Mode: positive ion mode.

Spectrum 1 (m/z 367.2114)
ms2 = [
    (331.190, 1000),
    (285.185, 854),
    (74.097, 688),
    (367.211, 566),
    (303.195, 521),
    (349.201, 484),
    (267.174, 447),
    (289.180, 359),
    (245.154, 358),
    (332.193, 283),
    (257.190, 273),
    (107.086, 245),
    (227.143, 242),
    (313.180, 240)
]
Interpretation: Ion C20H31O6+, likely [M+H]+ of C20H30O6; structure open. (p = 0.88). Retention 4.3 min.
Annotated peaks: m/z 107.086 C8H11+; m/z 245.154 C16H21O2+; m/z 257.190 C18H25O+; m/z 267.174 C19H23O+; m/z 285.185 C19H25O2+ (loss of CH6O4); m/z 289.180 C18H25O3+ (loss of C2H6O3); m/z 303.195 C19H27O3+ (loss of CH2O2 + H2O); m/z 313.180 C20H25O3+ (loss of 3 H2O); m/z 331.190 C20H27O4+ (loss of 2 H2O); m/z 349.201 C20H29O5+ (loss of H2O); m/z 367.211 precursor

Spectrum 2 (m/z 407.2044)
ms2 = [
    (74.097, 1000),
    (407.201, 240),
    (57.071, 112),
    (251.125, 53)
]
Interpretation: Ion C20H32NaO7+, likely [M+Na]+ of C20H32O7; structure open. Some main peaks are unassigned, so the spectrum may be mixed. Retention 4.3 min.

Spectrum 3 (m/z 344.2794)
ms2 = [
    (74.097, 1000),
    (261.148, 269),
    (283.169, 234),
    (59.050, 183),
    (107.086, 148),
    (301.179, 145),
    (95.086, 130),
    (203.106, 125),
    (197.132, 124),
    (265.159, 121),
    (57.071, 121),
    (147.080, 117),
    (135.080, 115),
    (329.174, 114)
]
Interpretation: Tentative composition C19H38NO4+. This ion alone may not settle the call. (p = 0.89). Retention 4.4 min.
Annotated peaks: m/z 57.071 C4H9+; m/z 59.050 C3H7O+; m/z 74.097 C4H12N+; m/z 95.086 C7H11+; m/z 107.086 C8H11+; m/z 135.080 C9H11O+; m/z 147.080 C10H11O+

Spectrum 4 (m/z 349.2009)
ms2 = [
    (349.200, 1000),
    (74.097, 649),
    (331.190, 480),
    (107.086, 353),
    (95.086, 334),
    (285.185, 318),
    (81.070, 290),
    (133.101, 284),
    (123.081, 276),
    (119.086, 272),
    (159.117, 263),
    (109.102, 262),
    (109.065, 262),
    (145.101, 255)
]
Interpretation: Ion C20H29O5+, likely [M+H]+ of C20H28O5; structure open. (p = 0.74). Retention 4.4 min.
Annotated peaks: m/z 81.070 C6H9+; m/z 95.086 C7H11+; m/z 107.086 C8H11+; m/z 109.065 C7H9O+; m/z 109.102 C8H13+; m/z 119.086 C9H11+; m/z 123.081 C8H11O+; m/z 285.185 C19H25O2+ (loss of CH2O2 + H2O); m/z 331.190 C20H27O4+ (loss of H2O); m/z 349.200 precursor

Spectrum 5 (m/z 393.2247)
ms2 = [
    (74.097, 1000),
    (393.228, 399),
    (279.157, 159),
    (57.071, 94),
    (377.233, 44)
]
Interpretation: Ion formula C20H34NaO6+; adduct and structure open. This ion alone may not settle the call. Some main peaks are unassigned, so the spectrum may be mixed. Retention 4.4 min.

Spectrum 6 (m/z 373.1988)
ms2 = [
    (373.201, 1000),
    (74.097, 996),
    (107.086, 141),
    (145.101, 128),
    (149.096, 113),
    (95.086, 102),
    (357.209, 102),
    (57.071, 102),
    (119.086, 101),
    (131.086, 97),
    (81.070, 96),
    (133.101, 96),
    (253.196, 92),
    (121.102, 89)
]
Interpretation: Ion C20H30NaO5+, likely [M+Na]+ of C20H30O5; structure open. Retention 4.4 min.

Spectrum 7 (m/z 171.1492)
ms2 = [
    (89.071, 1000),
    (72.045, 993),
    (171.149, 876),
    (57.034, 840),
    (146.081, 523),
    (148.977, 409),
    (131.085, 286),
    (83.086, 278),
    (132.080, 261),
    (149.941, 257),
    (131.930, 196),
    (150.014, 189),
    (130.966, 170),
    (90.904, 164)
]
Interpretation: Ion C9H19N2O+, likely [M+H]+ of C9H18N2O; structure open. Retention 4.4 min.

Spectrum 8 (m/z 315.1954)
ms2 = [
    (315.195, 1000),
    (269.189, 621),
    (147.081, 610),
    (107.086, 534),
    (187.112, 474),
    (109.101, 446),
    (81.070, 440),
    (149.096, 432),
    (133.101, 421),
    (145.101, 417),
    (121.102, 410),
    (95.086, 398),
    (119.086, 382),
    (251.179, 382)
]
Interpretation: Ion formula C20H27O3+; adduct and structure open. Class: Prenol lipids. (p = 1.00). Retention 4.4 min.
Annotated peaks: m/z 81.070 C6H9+; m/z 95.086 C7H11+; m/z 107.086 C8H11+; m/z 109.101 C8H13+; m/z 119.086 C9H11+; m/z 147.081 C10H11O+; m/z 187.112 C13H15O+; m/z 251.179 C19H23+ (loss of CH2O2 + H2O); m/z 315.195 precursor

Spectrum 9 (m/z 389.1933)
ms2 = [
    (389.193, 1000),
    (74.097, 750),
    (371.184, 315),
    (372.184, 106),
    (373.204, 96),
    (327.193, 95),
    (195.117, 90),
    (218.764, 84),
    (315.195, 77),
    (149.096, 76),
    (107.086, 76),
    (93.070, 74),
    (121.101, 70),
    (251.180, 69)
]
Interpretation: Ion C20H30NaO6+, likely [M+Na]+ of C20H30O6; structure open. Retention 4.4 min.

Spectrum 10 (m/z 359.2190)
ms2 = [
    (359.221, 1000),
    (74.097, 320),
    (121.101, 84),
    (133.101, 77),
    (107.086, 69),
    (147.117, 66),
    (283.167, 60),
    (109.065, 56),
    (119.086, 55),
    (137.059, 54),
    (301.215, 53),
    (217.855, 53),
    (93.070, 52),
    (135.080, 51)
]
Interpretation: Ion C20H32NaO4+, likely [M+Na]+ of C20H32O4; structure open. (p = 0.78). Retention 4.4 min.
Annotated peaks: m/z 93.070 C7H9+; m/z 107.086 C8H11+; m/z 109.065 C7H9O+; m/z 119.086 C9H11+; m/z 135.080 C9H11O+; m/z 137.059 C8H9O2+; m/z 283.167 C17H24NaO2+ (loss of C3H8O2); m/z 301.215 C18H30NaO2+ (loss of C2H2O2); m/z 359.221 precursor

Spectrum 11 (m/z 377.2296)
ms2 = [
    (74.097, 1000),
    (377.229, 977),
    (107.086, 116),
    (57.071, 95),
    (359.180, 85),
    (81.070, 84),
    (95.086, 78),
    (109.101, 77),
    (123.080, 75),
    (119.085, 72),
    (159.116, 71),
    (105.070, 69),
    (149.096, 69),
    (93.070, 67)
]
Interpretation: Ion C20H34NaO5+, likely [M+Na]+ of C20H34O5; structure open. Retention 4.4 min.

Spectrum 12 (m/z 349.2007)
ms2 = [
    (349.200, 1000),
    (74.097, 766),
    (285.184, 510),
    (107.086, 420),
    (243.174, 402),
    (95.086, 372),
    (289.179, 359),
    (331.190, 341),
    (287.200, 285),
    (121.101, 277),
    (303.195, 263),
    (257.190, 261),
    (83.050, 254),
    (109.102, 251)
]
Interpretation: Ion C20H29O5+, likely [M+H]+ of C20H28O5; structure open. (p = 0.74). Retention 4.5 min.
Annotated peaks: m/z 83.050 C5H7O+; m/z 95.086 C7H11+; m/z 107.086 C8H11+; m/z 109.102 C8H13+; m/z 243.174 C17H23O+; m/z 257.190 C18H25O+ (loss of C2H4O4); m/z 285.184 C19H25O2+ (loss of CH2O2 + H2O); m/z 289.179 C18H25O3+ (loss of C2H4O2); m/z 303.195 C19H27O3+ (loss of CH2O2); m/z 349.200 precursor

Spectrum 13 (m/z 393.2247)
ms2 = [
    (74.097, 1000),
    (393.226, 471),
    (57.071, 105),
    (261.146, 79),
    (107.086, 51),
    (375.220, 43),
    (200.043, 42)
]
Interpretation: Tentative composition C20H34NaO6+. This ion alone may not settle the call. Some main peaks are unassigned, so the spectrum may be mixed. Retention 4.5 min.

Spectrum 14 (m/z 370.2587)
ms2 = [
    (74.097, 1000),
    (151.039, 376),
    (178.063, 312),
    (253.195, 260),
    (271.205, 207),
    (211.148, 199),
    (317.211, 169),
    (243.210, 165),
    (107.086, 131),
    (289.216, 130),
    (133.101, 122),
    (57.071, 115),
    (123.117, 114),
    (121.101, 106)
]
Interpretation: Tentative composition C20H36NO5+. (p = 0.83). Retention 4.5 min.
Annotated peaks: m/z 57.071 C4H9+; m/z 74.097 C4H12N+; m/z 107.086 C8H11+; m/z 151.039 C8H7O3+; m/z 178.063 C10H10O3+•; m/z 243.210 C18H27+; m/z 253.195 C19H25+; m/z 271.205 C19H27O+ (loss of CH9NO4); m/z 289.216 C19H29O2+ (loss of CH7NO3); m/z 317.211 C20H29O3+ (loss of 2 H2O + NH3)

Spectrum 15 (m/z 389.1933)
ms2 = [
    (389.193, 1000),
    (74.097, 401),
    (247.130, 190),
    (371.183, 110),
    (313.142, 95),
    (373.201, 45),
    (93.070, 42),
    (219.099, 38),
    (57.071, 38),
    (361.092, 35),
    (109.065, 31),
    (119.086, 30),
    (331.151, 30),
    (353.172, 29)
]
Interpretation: Ion C20H30NaO6+, likely [M+Na]+ of C20H30O6; structure open. Retention 4.5 min.

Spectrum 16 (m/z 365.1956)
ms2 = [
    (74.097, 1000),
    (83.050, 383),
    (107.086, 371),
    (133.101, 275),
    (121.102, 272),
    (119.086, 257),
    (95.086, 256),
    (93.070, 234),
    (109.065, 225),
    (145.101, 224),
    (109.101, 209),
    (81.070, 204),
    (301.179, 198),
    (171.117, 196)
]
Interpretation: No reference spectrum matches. Formula: undetermined. Precursor loses CH2O2 + H2O to 301.179. Fragments with one fitting formula: 119.086 C9H11+, 109.101 C8H13+, 109.065 C7H9O+, 107.086 C8H11+, 95.086 C7H11+, 93.070 C7H9+, 83.050 C5H7O+, 81.070 C6H9+. Retention 4.5 min.

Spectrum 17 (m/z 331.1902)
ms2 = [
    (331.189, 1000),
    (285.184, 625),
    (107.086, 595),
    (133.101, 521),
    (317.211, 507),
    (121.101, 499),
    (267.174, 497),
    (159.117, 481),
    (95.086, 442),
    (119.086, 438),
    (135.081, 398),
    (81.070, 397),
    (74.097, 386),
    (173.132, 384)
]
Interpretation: Ion formula C20H27O4+; adduct and structure open. (p = 1.00). Retention 4.5 min.
Annotated peaks: m/z 81.070 C6H9+; m/z 95.086 C7H11+; m/z 107.086 C8H11+; m/z 119.086 C9H11+; m/z 135.081 C9H11O+; m/z 267.174 C19H23O+ (loss of CH2O2 + H2O); m/z 331.189 precursor

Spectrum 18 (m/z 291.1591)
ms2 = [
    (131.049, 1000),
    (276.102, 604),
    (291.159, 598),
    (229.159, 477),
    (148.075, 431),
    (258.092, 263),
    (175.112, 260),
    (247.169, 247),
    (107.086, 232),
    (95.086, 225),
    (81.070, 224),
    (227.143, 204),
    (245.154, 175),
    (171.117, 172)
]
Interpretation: Ion formula C17H23O4+; adduct and structure open. A better scan would help confirm this. (p = 0.97). Retention 4.5 min.
Annotated peaks: m/z 81.070 C6H9+; m/z 95.086 C7H11+; m/z 107.086 C8H11+; m/z 131.049 C9H7O+; m/z 175.112 C12H15O+; m/z 227.143 C16H19O+ (loss of CH2O2 + H2O); m/z 229.159 C16H21O+ (loss of CH2O3); m/z 245.154 C16H21O2+ (loss of CH2O2); m/z 247.169 C16H23O2+ (loss of CO2); m/z 291.159 precursor

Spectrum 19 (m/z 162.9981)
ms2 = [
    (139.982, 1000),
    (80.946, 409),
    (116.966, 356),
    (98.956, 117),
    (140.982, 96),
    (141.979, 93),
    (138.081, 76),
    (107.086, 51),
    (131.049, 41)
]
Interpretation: Likely inorganic or metal-containing ion. (p = 0.80). Retention 4.5 min.

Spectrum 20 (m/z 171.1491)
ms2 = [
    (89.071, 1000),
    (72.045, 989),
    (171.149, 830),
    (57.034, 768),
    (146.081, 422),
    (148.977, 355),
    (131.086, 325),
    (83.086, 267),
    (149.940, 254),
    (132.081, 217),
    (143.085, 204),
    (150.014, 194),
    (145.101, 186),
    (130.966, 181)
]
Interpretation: Ion C9H19N2O+, likely [M+H]+ of C9H18N2O; structure open. (p = 0.80). Retention 4.6 min.
Annotated peaks: m/z 57.034 C3H5O+; m/z 72.045 C3H6NO+ (loss of C6H13N); m/z 83.086 C6H11+ (loss of C3H8N2O); m/z 89.071 C3H9N2O+ (loss of C6H10); m/z 171.149 precursor

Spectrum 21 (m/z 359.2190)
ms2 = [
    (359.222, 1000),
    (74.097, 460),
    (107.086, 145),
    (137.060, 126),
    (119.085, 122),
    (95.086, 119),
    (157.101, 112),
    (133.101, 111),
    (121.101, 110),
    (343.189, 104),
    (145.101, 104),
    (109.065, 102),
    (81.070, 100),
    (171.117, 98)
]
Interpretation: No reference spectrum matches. Formula: undetermined. Fragments with one fitting formula: 137.060 C8H9O2+, 119.085 C9H11+, 109.065 C7H9O+, 107.086 C8H11+, 95.086 C7H11+, 81.070 C6H9+. Retention 4.6 min.

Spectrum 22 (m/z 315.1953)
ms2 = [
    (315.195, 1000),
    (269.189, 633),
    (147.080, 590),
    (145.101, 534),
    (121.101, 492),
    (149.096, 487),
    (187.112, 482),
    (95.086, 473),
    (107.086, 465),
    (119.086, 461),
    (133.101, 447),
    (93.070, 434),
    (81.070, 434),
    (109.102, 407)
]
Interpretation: Ion formula C20H27O3+; adduct and structure open. Class: Prenol lipids. (p = 1.00). Retention 4.6 min.
Annotated peaks: m/z 81.070 C6H9+; m/z 93.070 C7H9+; m/z 95.086 C7H11+; m/z 107.086 C8H11+; m/z 109.102 C8H13+; m/z 119.086 C9H11+; m/z 147.080 C10H11O+; m/z 187.112 C13H15O+; m/z 315.195 precursor

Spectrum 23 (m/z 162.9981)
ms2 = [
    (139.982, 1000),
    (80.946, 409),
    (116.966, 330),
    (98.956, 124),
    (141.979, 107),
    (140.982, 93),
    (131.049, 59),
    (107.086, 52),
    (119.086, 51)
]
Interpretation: Likely inorganic or metal-containing ion. (p = 0.80). Retention 4.6 min.

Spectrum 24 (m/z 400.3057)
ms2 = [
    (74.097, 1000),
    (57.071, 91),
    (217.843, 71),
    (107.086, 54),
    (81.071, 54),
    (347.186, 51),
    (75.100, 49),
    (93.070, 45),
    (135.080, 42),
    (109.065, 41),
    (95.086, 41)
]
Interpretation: Tentative composition C22H42NO5+. (p = 0.86). Retention 4.6 min.
Annotated peaks: m/z 57.071 C4H9+; m/z 81.071 C6H9+; m/z 93.070 C7H9+; m/z 95.086 C7H11+; m/z 107.086 C8H11+; m/z 109.065 C7H9O+; m/z 135.080 C9H11O+

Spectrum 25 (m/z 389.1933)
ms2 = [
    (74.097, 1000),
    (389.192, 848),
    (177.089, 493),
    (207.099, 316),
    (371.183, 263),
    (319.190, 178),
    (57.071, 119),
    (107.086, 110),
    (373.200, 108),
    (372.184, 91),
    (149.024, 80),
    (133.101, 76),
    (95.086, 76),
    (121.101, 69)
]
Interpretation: Ion C20H30NaO6+, likely [M+Na]+ of C20H30O6; structure open. (p = 0.83). Retention 4.7 min.
Annotated peaks: m/z 57.071 C4H9+; m/z 95.086 C7H11+; m/z 107.086 C8H11+; m/z 149.024 C8H5O3+; m/z 177.089 C9H14NaO2+; m/z 207.099 C10H16NaO3+; m/z 319.190 C19H27O4+ (loss of CH3NaO2); m/z 371.183 C20H28NaO5+ (loss of H2O); m/z 389.192 precursor

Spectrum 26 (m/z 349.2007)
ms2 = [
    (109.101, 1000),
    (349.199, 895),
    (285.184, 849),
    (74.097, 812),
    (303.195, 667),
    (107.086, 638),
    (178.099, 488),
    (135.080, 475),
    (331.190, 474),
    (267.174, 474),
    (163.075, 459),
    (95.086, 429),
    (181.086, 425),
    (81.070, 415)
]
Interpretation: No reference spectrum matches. Formula: undetermined. Precursor loses H2O to 331.190, CH2O2 to 303.195, CH2O2 + H2O to 285.184. Fragments with one fitting formula: 135.080 C9H11O+, 109.101 C8H13+, 107.086 C8H11+, 95.086 C7H11+, 81.070 C6H9+, 74.097 C4H12N+. Retention 4.7 min.

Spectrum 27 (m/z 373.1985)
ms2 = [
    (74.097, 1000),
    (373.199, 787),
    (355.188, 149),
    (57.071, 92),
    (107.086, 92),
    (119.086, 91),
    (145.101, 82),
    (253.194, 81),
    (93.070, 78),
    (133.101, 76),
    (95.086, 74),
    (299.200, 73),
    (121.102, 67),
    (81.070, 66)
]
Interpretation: Ion C20H30NaO5+, likely [M+Na]+ of C20H30O5; structure open. Some main peaks are unassigned, so the spectrum may be mixed. Retention 4.7 min.

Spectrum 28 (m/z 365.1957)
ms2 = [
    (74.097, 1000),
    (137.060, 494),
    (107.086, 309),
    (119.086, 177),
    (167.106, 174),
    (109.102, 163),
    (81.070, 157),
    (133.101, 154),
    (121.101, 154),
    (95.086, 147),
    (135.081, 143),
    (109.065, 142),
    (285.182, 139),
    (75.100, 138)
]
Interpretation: Ion C20H29O6+, likely [M+H]+ of C20H28O6; structure open. (p = 0.87). Retention 4.7 min.
Annotated peaks: m/z 81.070 C6H9+; m/z 95.086 C7H11+; m/z 107.086 C8H11+; m/z 109.065 C7H9O+; m/z 109.102 C8H13+; m/z 119.086 C9H11+; m/z 135.081 C9H11O+; m/z 137.060 C8H9O2+; m/z 167.106 C10H15O2+

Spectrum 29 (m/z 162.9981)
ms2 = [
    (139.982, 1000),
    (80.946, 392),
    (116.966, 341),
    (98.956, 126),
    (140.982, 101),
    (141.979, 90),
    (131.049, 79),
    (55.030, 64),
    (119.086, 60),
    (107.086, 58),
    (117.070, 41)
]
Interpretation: Likely inorganic or metal-containing ion. (p = 0.80). Retention 4.7 min.

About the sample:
Source given for the study: environmental samples
MS platform: Q Exactive HF
Study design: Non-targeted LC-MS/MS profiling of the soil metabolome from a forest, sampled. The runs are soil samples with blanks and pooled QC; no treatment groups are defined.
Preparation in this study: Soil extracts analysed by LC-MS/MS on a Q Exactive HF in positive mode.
Material: forest soil
Method: positive mode LC-MS/MS, Q Exactive HF
Setting: forest
Study: Tuebingen Forest Soil Meta-Metabolome
